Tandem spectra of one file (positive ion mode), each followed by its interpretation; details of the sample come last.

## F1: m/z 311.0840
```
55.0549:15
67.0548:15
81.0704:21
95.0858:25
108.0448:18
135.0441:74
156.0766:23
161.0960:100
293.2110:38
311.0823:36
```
Fragments with one fitting formula: 108.0448 C6H6NO+, 95.0858 C7H11+, 81.0704 C6H9+. Retention 375 s.

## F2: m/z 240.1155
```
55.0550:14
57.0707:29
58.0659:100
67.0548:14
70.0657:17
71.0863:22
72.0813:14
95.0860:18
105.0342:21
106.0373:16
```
C13H19ClNO+; most likely C13H18ClNO as [M+H]+. No structure assigned. A better scan would help confirm this. Retention 375 s.
Candidates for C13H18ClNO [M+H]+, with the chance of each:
- N-(6-chlorohexyl)benzamide, O=C(NCCCCCCCl)c1ccccc1 24%
- N-butyl-N-(2-chloroethyl)benzamide, CCCCN(CCCl)C(=O)c1ccccc1 7%
- none of these 69%
Assigned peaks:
- m/z 55.0550 C4H7+
- m/z 57.0707 C4H9+
- m/z 58.0659 C3H8N+
- m/z 67.0548 C5H7+
- m/z 70.0657 C4H8N+
- m/z 71.0863 C5H11+
- m/z 72.0813 C4H10N+
- m/z 95.0860 C7H11+
- m/z 105.0342 C7H5O+

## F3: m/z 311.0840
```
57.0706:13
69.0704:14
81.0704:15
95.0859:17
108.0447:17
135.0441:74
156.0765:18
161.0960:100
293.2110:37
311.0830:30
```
Fragments with one fitting formula: 108.0447 C6H6NO+, 95.0859 C7H11+. Retention 375 s.

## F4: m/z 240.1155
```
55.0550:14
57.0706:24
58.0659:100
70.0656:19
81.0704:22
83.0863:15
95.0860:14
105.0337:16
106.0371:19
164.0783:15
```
C13H19ClNO+; most likely C13H18ClNO as [M+H]+. No structure assigned. A better scan would help confirm this. Retention 376 s.
Candidates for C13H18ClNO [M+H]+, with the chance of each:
- N-(6-chlorohexyl)benzamide, O=C(NCCCCCCCl)c1ccccc1 24%
- N-butyl-N-(2-chloroethyl)benzamide, CCCCN(CCCl)C(=O)c1ccccc1 7%
- none of these 69%
Assigned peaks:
- m/z 55.0550 C4H7+
- m/z 57.0706 C4H9+
- m/z 58.0659 C3H8N+
- m/z 70.0656 C4H8N+
- m/z 81.0704 C6H9+
- m/z 83.0863 C6H11+
- m/z 95.0860 C7H11+
- m/z 105.0337 C7H5O+

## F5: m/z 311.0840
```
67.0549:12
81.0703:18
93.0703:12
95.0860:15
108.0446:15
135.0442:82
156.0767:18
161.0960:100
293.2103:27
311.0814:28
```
Tentative formulas, best first: C18H16O3P+ (score 0.54, explains 56%); C19H16ClO2+ (score 0.26, explains 56%). If C18H16O3P+: peaks explained: 93.0703 C7H9+, 81.0703 C6H9+, 67.0549 C5H7+. Retention 376 s.

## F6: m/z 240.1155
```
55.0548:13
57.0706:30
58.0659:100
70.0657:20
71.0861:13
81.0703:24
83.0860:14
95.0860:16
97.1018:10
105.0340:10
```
C13H19ClNO+; most likely C13H18ClNO as [M+H]+. No structure assigned. A better scan would help confirm this. Retention 376 s.
Candidates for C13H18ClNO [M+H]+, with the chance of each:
- N-(6-chlorohexyl)benzamide, O=C(NCCCCCCCl)c1ccccc1 24%
- N-butyl-N-(2-chloroethyl)benzamide, CCCCN(CCCl)C(=O)c1ccccc1 7%
- none of these 69%
Assigned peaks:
- m/z 55.0548 C4H7+
- m/z 57.0706 C4H9+
- m/z 58.0659 C3H8N+
- m/z 70.0657 C4H8N+
- m/z 71.0861 C5H11+
- m/z 81.0703 C6H9+
- m/z 83.0860 C6H11+
- m/z 95.0860 C7H11+
- m/z 97.1018 C7H13+
- m/z 105.0340 C7H5O+

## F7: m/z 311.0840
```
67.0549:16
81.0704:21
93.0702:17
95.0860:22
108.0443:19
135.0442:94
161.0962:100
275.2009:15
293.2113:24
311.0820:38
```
Tentative formulas, best first: C18H16O3P+ (score 0.57, explains 50%). The first would be C18H15O3P as [M+H]+. If C18H16O3P+: peaks explained: 93.0702 C7H9+, 81.0704 C6H9+, 67.0549 C5H7+. Retention 377 s.

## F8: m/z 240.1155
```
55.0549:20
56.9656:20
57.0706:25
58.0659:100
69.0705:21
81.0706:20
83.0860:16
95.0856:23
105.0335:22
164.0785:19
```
Ion formula probably C13H19ClNO+. A better scan would help confirm this. Retention 377 s.
Assigned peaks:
- m/z 55.0549 C4H7+
- m/z 57.0706 C4H9+
- m/z 58.0659 C3H8N+
- m/z 69.0705 C5H9+
- m/z 81.0706 C6H9+
- m/z 83.0860 C6H11+
- m/z 95.0856 C7H11+
- m/z 105.0335 C7H5O+

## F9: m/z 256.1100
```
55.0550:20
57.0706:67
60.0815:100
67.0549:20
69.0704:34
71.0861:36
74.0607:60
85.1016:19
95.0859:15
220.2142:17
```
Fragments with one fitting formula: 95.0859 C7H11+, 85.1016 C6H13+, 69.0704 C5H9+. Retention 377 s.

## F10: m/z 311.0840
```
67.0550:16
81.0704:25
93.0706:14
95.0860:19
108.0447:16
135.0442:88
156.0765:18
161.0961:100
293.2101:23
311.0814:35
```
Fragments with one fitting formula: 108.0447 C6H6NO+, 95.0860 C7H11+, 81.0704 C6H9+. Tentative formulas, best first: C19H16ClO2+ (score 0.26, explains 45%). Retention 377 s.

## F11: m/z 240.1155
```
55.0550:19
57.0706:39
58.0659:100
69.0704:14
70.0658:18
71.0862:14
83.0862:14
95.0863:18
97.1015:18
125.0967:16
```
C13H19ClNO+; most likely C13H18ClNO as [M+H]+. No structure assigned. A better scan would help confirm this. Retention 377 s.
Candidates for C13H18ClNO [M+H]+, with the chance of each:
- N-(6-chlorohexyl)benzamide, O=C(NCCCCCCCl)c1ccccc1 24%
- N-butyl-N-(2-chloroethyl)benzamide, CCCCN(CCCl)C(=O)c1ccccc1 7%
- none of these 69%
Assigned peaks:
- m/z 55.0550 C4H7+
- m/z 57.0706 C4H9+
- m/z 58.0659 C3H8N+
- m/z 69.0704 C5H9+
- m/z 70.0658 C4H8N+
- m/z 71.0862 C5H11+
- m/z 83.0862 C6H11+
- m/z 95.0863 C7H11+
- m/z 97.1015 C7H13+
- m/z 125.0967 C8H13O+

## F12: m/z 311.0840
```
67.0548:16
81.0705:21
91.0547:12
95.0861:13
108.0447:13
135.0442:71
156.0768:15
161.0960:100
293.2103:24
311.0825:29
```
Fragments with one fitting formula: 108.0447 C6H6NO+, 95.0861 C7H11+, 91.0547 C7H7+. Tentative formulas, best first: C18H16O3P+ (score 0.25, explains 39%); C19H16ClO2+ (score 0.09, explains 39%). Retention 378 s.

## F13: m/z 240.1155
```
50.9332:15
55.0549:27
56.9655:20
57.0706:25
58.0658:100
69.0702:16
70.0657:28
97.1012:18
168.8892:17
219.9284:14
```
Ion formula probably C13H19ClNO+. Retention 378 s.
Candidates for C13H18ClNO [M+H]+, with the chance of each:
- [(3R,4S)-4-(4-chlorophenyl)-1-methylpiperidin-3-yl]methanol, CN1CCC(c2ccc(Cl)cc2)C(CO)C1 39%
- 1-[2-(2-chloro-6-methylphenoxy)ethyl]pyrrolidine, Cc1cccc(Cl)c1OCCN1CCCC1 3%
- none of these 58%
Assigned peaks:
- m/z 55.0549 C4H7+
- m/z 57.0706 C4H9+
- m/z 58.0658 C3H8N+
- m/z 69.0702 C5H9+
- m/z 70.0657 C4H8N+
- m/z 97.1012 C7H13+

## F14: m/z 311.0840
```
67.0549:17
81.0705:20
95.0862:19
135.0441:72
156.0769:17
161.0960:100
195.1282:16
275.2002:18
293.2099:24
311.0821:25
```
Tentative formulas, best first: C18H16O3P+ (score 0.52, explains 45%); C19H16ClO2+ (score 0.14, explains 45%). The first would be C18H15O3P as [M+H]+. If C18H16O3P+: main product ions: 81.0705 C6H9+, 67.0549 C5H7+. Retention 378 s.

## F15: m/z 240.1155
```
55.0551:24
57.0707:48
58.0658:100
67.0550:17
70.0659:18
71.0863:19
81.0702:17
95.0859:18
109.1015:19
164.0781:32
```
Ion formula probably C13H19ClNO+. A better scan would help confirm this. Retention 379 s.
Assigned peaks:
- m/z 55.0551 C4H7+
- m/z 57.0707 C4H9+
- m/z 58.0658 C3H8N+
- m/z 67.0550 C5H7+
- m/z 70.0659 C4H8N+
- m/z 71.0863 C5H11+
- m/z 81.0702 C6H9+
- m/z 95.0859 C7H11+
- m/z 109.1015 C8H13+

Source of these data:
Source given for the study: chemicals
Mass spectrometer: Q Exactive Plus
Preparation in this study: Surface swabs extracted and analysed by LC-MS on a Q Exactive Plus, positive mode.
Material: surface swab
Door handle site: B
Setting: door handle
Method: positive mode, Q Exactive Plus
Dataset: 06242021-swab-project- -run-by
